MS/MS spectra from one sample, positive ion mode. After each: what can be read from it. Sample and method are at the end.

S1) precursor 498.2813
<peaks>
- 313.273 (100) (C19H37O3+ (loss of C3H8NO6P))
- 88.039 (60) (C3H6NO2+)
- 155.010 (34) (C3H8O5P+)
- 106.050 (30) (C3H8NO3+)
- 184.073 (21) (C5H15NO4P+)
- 57.070 (15) (C4H9+)
- 71.086 (14) (C5H11+)
- 95.085 (13) (C7H11+)
- 60.045 (12) (C2H6NO+)
- 149.096 (11) (C10H13O+)
- 98.984 (10) (H4O4P+)
- 393.240 (9) (C19H38O6P+ (loss of C3H7NO3))
- 109.101 (9) (C8H13+)
- 85.101 (9) (C6H13+)
- 411.326 (9)
- 326.269 (7) (C19H36NO3+ (loss of C3H9O6P))
- 185.077 (4)
- 314.277 (4)
</peaks>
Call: Tentatively the lipid LPS 16:0 (C22H44NO9P, [M+H]+). Confidence 0.60. Retention time: 368 s.

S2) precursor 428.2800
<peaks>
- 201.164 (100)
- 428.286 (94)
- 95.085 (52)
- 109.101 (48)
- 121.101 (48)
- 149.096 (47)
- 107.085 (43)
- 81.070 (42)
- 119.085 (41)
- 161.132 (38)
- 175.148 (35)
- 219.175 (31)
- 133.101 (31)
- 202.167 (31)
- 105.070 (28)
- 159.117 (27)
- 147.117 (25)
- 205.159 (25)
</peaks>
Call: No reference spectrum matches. Formula candidates: C26H38NO4+ (91% of fragment height). If C26H38NO4+: assigned ions: 219.175 C15H23O+, 205.159 C14H21O+, 201.164 C15H21+, 175.148 C13H19+, 161.132 C12H17+, 159.117 C12H15+, 149.096 C10H13O+, 147.117 C11H15+, 133.101 C10H13+, 121.101 C9H13+, 119.085 C9H11+, 109.101 C8H13+, 107.085 C8H11+, 105.070 C8H9+, 95.085 C7H11+, 81.070 C6H9+. Retention time: 385 s.

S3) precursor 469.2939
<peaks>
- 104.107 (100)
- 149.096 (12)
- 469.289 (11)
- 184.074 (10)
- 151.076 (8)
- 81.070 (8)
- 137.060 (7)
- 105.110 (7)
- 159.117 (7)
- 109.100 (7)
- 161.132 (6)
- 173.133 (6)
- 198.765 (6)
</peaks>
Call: Tentative composition C29H41O5+. This ion alone may not settle the call. Much of the strong signal is not assigned to this ion. Retention time: 367 s.

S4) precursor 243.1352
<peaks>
- 243.136 (100) (C14H20NaO2+ precursor)
- 197.132 (10)
- 145.101 (4) (C11H13+ (loss of C3H7NaO2))
- 159.117 (3) (C12H15+ (loss of C2H5NaO2))
- 173.133 (3) (C13H17+ (loss of CH3NaO2))
- 152.060 (3)
- 219.147 (3)
- 95.086 (3) (C7H11+ (loss of C7H9NaO2))
- 123.117 (3) (C9H15+ (loss of C5H5NaO2))
- 117.974 (2)
- 95.011 (2)
</peaks>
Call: Tentative composition C14H20NaO2+. This scan alone may not settle the call. Confidence 0.75. Retention time: 368 s.
Chance of each structure for C14H20O2 [M+Na]+: 2-Phenylethyl hexanoate, CCCCCC(=O)OCCc1ccccc1, p=15% | not listed, p=85%

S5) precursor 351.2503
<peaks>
- 351.250 (100) (C19H36NaO4+ precursor)
- 333.278 (14)
- 95.085 (7) (C7H11+)
- 81.070 (7) (C6H9+)
- 334.282 (5)
- 93.070 (4) (C7H9+)
- 67.054 (4) (C5H7+)
- 121.101 (3) (C9H13+)
- 109.101 (3) (C8H13+)
- 107.085 (3) (C8H11+)
- 83.085 (3) (C6H11+)
- 69.070 (3) (C5H9+)
- 165.127 (2) (C11H17O+ (loss of C8H19NaO3))
- 95.049 (2) (C6H7O+)
- 135.117 (2) (C10H15+)
- 79.054 (2) (C6H7+)
- 85.101 (2) (C6H13+)
- 57.070 (2) (C4H9+)
</peaks>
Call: Likely formula C19H36O4 ([M+Na]+, ion C19H36NaO4+). This ion alone may not settle the call. Confidence 0.81. Retention time: 373 s.

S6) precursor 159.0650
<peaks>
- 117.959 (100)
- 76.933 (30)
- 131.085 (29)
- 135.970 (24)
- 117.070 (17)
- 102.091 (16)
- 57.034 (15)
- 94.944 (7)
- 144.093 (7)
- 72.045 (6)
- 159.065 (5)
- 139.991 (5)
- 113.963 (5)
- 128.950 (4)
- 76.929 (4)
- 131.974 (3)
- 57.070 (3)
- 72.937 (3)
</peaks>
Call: Likely inorganic or metal-containing ion. Confidence 0.80. Retention time: 393 s.

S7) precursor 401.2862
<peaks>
- 401.287 (100) (C20H42NaO6+ precursor)
- 115.036 (31) (C3H8NaO3+)
- 109.101 (12) (C8H13+)
- 107.085 (10) (C8H11+)
- 109.065 (10) (C7H9O+)
- 187.148 (8) (C14H19+)
- 81.070 (8) (C6H9+)
- 97.065 (8) (C6H9O+)
- 383.292 (7)
- 93.070 (6) (C7H9+)
- 135.115 (6)
- 102.106 (5)
- 82.929 (5)
</peaks>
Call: Likely formula C20H42O6 ([M+Na]+, ion C20H42NaO6+). This scan alone may not settle the call. Confidence 0.80. Retention time: 369 s.

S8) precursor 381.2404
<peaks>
- 113.000 (100)
- 169.026 (94) (C9H6NaO2+)
- 264.267 (50)
- 57.070 (27) (C4H9+)
- 95.086 (26) (C7H11+)
- 67.055 (15) (C5H7+)
- 97.101 (14) (C7H13+)
- 81.070 (13) (C6H9+)
- 69.070 (12) (C5H9+)
- 109.101 (11) (C8H13+)
- 83.086 (8) (C6H11+)
- 93.070 (7) (C7H9+)
- 111.117 (6) (C8H15+)
- 91.088 (6)
- 78.038 (5)
- 55.055 (5) (C4H7+)
</peaks>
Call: Tentative composition C23H34NaO3+. This ion alone may not settle the call. Confidence 0.80. Retention time: 394 s.

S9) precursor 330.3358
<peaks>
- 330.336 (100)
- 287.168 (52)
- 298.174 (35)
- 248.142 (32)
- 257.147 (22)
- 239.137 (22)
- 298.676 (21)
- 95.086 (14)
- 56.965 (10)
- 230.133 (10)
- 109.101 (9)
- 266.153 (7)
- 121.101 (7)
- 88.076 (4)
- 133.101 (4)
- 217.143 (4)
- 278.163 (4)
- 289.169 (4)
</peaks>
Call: Tentative composition C20H44NO2+. Much of the strong signal is not assigned to this ion. Retention time: 383 s.

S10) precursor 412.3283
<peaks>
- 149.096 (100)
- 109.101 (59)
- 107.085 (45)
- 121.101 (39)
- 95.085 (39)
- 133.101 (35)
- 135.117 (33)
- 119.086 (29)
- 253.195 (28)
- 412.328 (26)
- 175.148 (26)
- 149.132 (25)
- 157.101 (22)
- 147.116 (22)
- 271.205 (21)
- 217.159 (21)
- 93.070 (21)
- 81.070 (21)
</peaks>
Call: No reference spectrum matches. No confident formula. Fragments with one fitting formula: 157.101 C12H13+, 149.132 C11H17+, 149.096 C10H13O+, 147.116 C11H15+, 135.117 C10H15+, 133.101 C10H13+, 121.101 C9H13+, 119.086 C9H11+, 109.101 C8H13+, 107.085 C8H11+, 95.085 C7H11+, 93.070 C7H9+, 81.070 C6H9+. Retention time: 370 s.

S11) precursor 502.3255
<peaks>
- 104.107 (100) (C5H14NO+)
- 443.253 (66) (C21H41NaO6P+ (loss of C3H9N))
- 86.096 (21) (C5H12N+)
- 502.327 (11) (C24H50NNaO6P+ precursor)
- 444.256 (7)
- 146.982 (5) (C2H5NaO4P+)
- 444.198 (2)
- 271.334 (1)
- 90.949 (1)
- 81.070 (1)
- 218.781 (1)
- 62.982 (1)
</peaks>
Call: Likely formula C24H50NO6P ([M+Na]+, ion C24H50NNaO6P+). Class: Glycerophospholipids. Confidence 1.00. Retention time: 388 s.

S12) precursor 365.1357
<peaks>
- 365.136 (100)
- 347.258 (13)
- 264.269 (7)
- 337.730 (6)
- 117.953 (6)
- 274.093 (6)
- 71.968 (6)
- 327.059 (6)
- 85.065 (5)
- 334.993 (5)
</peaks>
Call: Tentative composition C20H22NaO5+. This scan alone may not settle the call. Retention time: 394 s.

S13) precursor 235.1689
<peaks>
- 235.169 (100) (C15H23O2+ precursor)
- 179.107 (29) (C11H15O2+ (*c1cc(C=O)cc(C(C)(C)C)c1O))
- 57.070 (20) (C4H9+ (*C(C)(C)C))
- 95.085 (2) (C7H11+ (loss of C8H12O2))
- 123.044 (1)
- 193.929 (1)
- 107.085 (1)
- 81.070 (1)
- 119.086 (1)
- 180.110 (1)
- 161.133 (1)
- 145.101 (1)
- 67.055 (1)
- 189.162 (1)
- 133.101 (1)
- 164.110 (1)
- 225.909 (1)
</peaks>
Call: Likely 3,5-Ditert-butyl-4-hydroxybenzaldehyde, CC(C)(C)c1cc(C=O)cc(C(C)(C)C)c1O (C15H22O2, [M+H]+). Confidence 0.87. Retention time: 380 s.
Chance of each structure for C15H22O2 [M+H]+: 3,5-Ditert-butyl-4-hydroxybenzaldehyde, CC(C)(C)c1cc(C=O)cc(C(C)(C)C)c1O, p=87% | 3,5-Di-tert-butylsalicylaldehyde, CC(C)(C)c1cc(C=O)c(O)c(C(C)(C)C)c1, p=6% | not listed, p=7%

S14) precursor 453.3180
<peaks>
- 453.318 (100) (C24H46NaO6+ precursor)
- 115.037 (37) (C3H8NaO3+)
- 361.272 (4) (C21H38NaO3+ (loss of C3H8O3))
</peaks>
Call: Likely formula C24H46O6 ([M+Na]+, ion C24H46NaO6+). Confidence 0.99. Retention time: 395 s.

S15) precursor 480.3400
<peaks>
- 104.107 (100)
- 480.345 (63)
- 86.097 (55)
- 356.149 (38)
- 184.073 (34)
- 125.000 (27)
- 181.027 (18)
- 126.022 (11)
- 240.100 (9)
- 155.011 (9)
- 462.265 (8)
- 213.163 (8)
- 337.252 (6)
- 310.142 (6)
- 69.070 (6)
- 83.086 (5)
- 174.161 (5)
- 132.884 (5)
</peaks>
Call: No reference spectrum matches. No confident formula. Fragments with one fitting formula: 104.107 C5H14NO+, 86.097 C5H12N+, 83.086 C6H11+, 69.070 C5H9+. Often a marker: 104.107 (choline); isomers are possible. Retention time: 392 s.

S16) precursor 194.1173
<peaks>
- 194.117 (100) (C11H16NO2+ precursor)
- 135.044 (66) (C8H7O2+ (loss of C3H9N))
- 58.066 (19) (C3H8N+ (loss of C8H8O2))
- 71.952 (10)
- 111.968 (9)
- 130.988 (6)
- 107.049 (3) (C7H7O+ (loss of C4H9NO))
- 136.047 (3)
- 129.979 (3)
- 148.977 (2)
- 112.978 (2)
- 175.148 (2)
- 93.070 (2)
- 112.967 (2)
- 81.070 (1)
- 130.966 (1)
- 167.070 (1)
- 133.101 (1)
</peaks>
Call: Likely formula C11H16NO2 ([M]+, ion C11H16NO2+). Confidence 0.80. Retention time: 392 s.
Chance of each structure for C11H16NO2 [M]+: (4-carboxyphenyl)methyl-trimethylazanium, C[N+](C)(C)Cc1ccc(C(=O)O)cc1, p=48% | (3-carboxyphenyl)methyl-trimethylazanium, C[N+](C)(C)Cc1cccc(C(=O)O)c1, p=3% | not listed, p=49%

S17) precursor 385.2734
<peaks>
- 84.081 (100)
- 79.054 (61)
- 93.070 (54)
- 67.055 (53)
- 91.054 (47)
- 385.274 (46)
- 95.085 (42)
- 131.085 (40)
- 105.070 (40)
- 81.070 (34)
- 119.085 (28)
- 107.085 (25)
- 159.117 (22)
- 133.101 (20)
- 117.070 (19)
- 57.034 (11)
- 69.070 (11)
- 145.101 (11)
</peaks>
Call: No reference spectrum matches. No confident formula. Fragments with one fitting formula: 159.117 C12H15+, 145.101 C11H13+, 133.101 C10H13+, 131.085 C10H11+, 119.085 C9H11+, 117.070 C9H9+, 107.085 C8H11+, 105.070 C8H9+, 95.085 C7H11+, 93.070 C7H9+, 91.054 C7H7+, 84.081 C5H10N+, 81.070 C6H9+, 79.054 C6H7+, 69.070 C5H9+, 67.055 C5H7+, 57.034 C3H5O+. Often a marker: 91.054 (benzyl or tropylium), 84.081 (lysine or pipecolate immonium); isomers are possible. Retention time: 367 s.

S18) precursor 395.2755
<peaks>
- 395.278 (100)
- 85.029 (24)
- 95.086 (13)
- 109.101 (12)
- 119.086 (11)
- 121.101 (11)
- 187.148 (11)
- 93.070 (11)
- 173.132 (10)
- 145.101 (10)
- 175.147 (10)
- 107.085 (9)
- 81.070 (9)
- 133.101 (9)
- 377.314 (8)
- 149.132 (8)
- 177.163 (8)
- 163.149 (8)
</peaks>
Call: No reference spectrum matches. No confident formula. Fragments with one fitting formula: 173.132 C13H17+, 163.149 C12H19+, 149.132 C11H17+, 145.101 C11H13+, 133.101 C10H13+, 121.101 C9H13+, 119.086 C9H11+, 109.101 C8H13+, 107.085 C8H11+, 95.086 C7H11+, 93.070 C7H9+, 85.029 C4H5O2+, 81.070 C6H9+. Retention time: 367 s.

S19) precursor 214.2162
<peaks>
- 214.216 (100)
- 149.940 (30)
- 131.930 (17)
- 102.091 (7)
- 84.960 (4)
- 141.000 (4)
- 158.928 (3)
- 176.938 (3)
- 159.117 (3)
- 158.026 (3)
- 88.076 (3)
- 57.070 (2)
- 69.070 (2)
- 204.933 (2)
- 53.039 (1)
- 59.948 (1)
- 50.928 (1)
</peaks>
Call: Likely inorganic or metal-containing ion. Confidence 0.80. Retention time: 376 s.

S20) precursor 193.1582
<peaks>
- 175.148 (100) (C13H19+ (loss of H2O))
- 135.044 (38)
- 119.085 (36) (C9H11+ (loss of C4H10O))
- 133.101 (32) (C10H13+ (loss of C3H8O))
- 193.158 (29) (C13H21O+ precursor)
- 95.085 (22) (C7H11+ (loss of C6H10O))
- 147.117 (21) (C11H15+ (loss of C2H6O))
- 105.070 (15) (C8H9+ (loss of C5H12O))
- 111.968 (11)
- 58.066 (11)
- 121.101 (9) (C9H13+ (loss of C4H8O))
- 81.070 (9) (C6H9+ (loss of C7H12O))
- 107.085 (9) (C8H11+ (loss of C5H10O))
- 109.101 (8) (C8H13+ (loss of C5H8O))
- 176.151 (7)
- 93.070 (7) (C7H9+ (loss of C6H12O))
- 135.117 (6) (C10H15+ (loss of C3H6O))
- 149.132 (6) (C11H17+ (loss of C2H4O))
</peaks>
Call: Likely formula C13H20O ([M+H]+, ion C13H21O+). Confidence 0.80. Retention time: 369 s.

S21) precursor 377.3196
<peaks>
- 377.319 (100) (C28H41+ precursor)
- 199.148 (59) (C15H19+ (loss of C13H22))
- 145.101 (53) (C11H13+)
- 337.204 (43)
- 173.132 (39) (C13H17+)
- 95.085 (35) (C7H11+)
- 185.132 (34) (C14H17+ (loss of C14H24))
- 213.163 (29) (C16H21+ (loss of C12H20))
- 187.148 (24) (C14H19+ (loss of C14H22))
- 81.070 (20) (C6H9+)
- 131.085 (19) (C10H11+)
- 121.101 (19) (C9H13+)
- 159.117 (18) (C12H15+)
- 239.179 (18) (C18H23+ (loss of C10H18))
- 109.101 (18) (C8H13+)
- 171.117 (17) (C13H15+)
- 149.132 (16) (C11H17+)
- 267.210 (14) (C20H27+ (loss of C8H14))
</peaks>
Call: Tentative composition C28H41+. This scan alone may not settle the call. Confidence 0.69. Retention time: 389 s.

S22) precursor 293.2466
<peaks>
- 95.085 (100) (C7H11+ (loss of C12H22O2))
- 81.070 (100) (C6H9+)
- 109.101 (60) (C8H13+ (loss of C11H20O2))
- 67.055 (58) (C5H7+)
- 123.117 (32) (C9H15+ (loss of C10H18O2))
- 121.101 (22) (C9H13+ (loss of C10H20O2))
- 151.112 (21) (C10H15O+ (loss of C9H18O))
- 107.085 (21) (C8H11+ (loss of C11H22O2))
- 293.247 (21) (C19H33O2+ precursor)
- 93.070 (17) (C7H9+)
- 69.070 (14) (C5H9+)
- 137.132 (14) (C10H17+ (loss of C9H16O2))
- 275.200 (14)
- 261.221 (13) (C18H29O+ (loss of CH4O))
- 135.116 (12) (C10H15+ (loss of C9H18O2))
- 95.049 (12) (C6H7O+ (loss of C13H26O))
- 145.101 (12) (C11H13+ (loss of C8H20O2))
- 149.096 (11) (C10H13O+ (loss of C9H20O))
</peaks>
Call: Tentatively the lipid FA 18:3 methyl ester (C19H32O2, [M+H]+). Confidence 0.84. Retention time: 375 s.

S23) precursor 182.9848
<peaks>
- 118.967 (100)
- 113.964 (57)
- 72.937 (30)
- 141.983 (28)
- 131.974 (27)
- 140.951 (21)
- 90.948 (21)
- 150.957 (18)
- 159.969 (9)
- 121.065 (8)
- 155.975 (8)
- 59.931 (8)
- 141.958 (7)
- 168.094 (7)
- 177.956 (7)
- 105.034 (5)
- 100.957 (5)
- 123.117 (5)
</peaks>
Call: Likely inorganic or metal-containing ion. Confidence 0.80. Retention time: 389 s.

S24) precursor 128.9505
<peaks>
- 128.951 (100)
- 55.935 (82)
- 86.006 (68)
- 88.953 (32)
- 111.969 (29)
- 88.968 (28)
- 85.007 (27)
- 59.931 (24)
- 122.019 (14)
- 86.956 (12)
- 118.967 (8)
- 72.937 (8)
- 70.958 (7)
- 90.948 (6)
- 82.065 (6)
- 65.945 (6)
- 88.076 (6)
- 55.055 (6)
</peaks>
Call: Likely inorganic or metal-containing ion. Confidence 0.80. Retention time: 378 s.

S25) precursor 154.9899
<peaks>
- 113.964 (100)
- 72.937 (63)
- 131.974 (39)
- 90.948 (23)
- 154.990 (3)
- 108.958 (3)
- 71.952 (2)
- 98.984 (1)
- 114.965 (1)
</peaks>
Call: Likely inorganic or metal-containing ion. Confidence 0.80. Retention time: 372 s.

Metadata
Organism: Mus musculus
Mass spectrometer: Q Exactive
Time: surgery
Sleep: ad libitum
Treatment: BBS (control)
Material: stool
Method: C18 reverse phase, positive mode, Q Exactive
Extract: methanol-water (1:1)
Strain: C57BL/6N
Latitude and longitude as deposited: 42.06 N, 87.67 W
Project: ONR Primary - Stool
Accession: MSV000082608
